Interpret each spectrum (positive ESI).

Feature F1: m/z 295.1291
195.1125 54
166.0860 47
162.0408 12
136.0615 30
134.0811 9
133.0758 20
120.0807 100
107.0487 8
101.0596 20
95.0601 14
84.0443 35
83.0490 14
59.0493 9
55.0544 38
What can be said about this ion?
[M+H]+ of C14H18N2O5, probably Glutamylphenylalanine, NC(CCC(=O)NC(Cc1ccccc1)C(=O)O)C(=O)O. Confidence 0.90. RT = 209 s.
Assigned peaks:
  55.0544: C4H7+
  59.0493: C3H7O+
  83.0490: C5H7O+
  84.0443: C4H6NO+
  95.0601: C5H7N2+
  101.0596: C5H9O2+
  107.0487: C7H7O+
  120.0807: C8H10N+ phenylalanine immonium
  133.0758: C8H9N2+
  166.0860: C9H12NO2+ (piece *NC(Cc1ccccc1)C(=O)O)
  195.1125: C10H15N2O2+
Structure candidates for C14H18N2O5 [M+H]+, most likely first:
  Glutamylphenylalanine, NC(CCC(=O)NC(Cc1ccccc1)C(=O)O)C(=O)O: 0.90
  other: 0.10

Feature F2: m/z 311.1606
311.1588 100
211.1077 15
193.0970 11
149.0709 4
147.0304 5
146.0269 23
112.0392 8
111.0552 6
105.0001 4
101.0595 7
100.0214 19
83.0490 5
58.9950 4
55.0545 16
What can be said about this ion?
Tentative composition C15H23N2O5+. A better scan would help confirm this. Confidence 0.67. RT = 214 s.
Assigned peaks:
  55.0545: C4H7+
  83.0490: C5H7O+
  101.0595: C5H9O2+
  111.0552: C5H7N2O+
  112.0392: C5H6NO2+
  149.0709: C8H9N2O+
  193.0970: C10H13N2O2+
  211.1077: C10H15N2O3+
  311.1588: C15H23N2O5+ (precursor)

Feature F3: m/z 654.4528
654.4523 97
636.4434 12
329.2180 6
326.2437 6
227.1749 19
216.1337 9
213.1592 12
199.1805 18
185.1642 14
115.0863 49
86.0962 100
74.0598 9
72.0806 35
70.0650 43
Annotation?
Precursor loses H2O to 636.4434. Fragments with one fitting formula: 115.0863 C5H11N2O+, 86.0962 C5H12N+, 74.0598 C3H8NO+, 72.0806 C4H10N+, 70.0650 C4H8N+. Tentative formulas, best first: C32H60N7O7+ 0.12. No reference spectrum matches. RT = 315 s

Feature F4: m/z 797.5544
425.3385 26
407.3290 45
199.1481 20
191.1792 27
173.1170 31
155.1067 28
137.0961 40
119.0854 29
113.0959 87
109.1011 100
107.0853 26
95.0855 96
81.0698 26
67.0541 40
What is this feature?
Fragments with one fitting formula: 173.1170 C9H17O3+, 155.1067 C9H15O2+, 137.0961 C9H13O+, 119.0854 C9H11+, 113.0959 C7H13O+, 109.1011 C8H13+, 107.0853 C8H11+, 95.0855 C7H11+, 81.0698 C6H9+, 67.0541 C5H7+. No confident formula. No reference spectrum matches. RT = 487 s

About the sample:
Source: Mus musculus
Acquired on: Q Exactive
Sample: extract: 70% methanol; material: feces
Project: BAAT knockout mouse metabolome
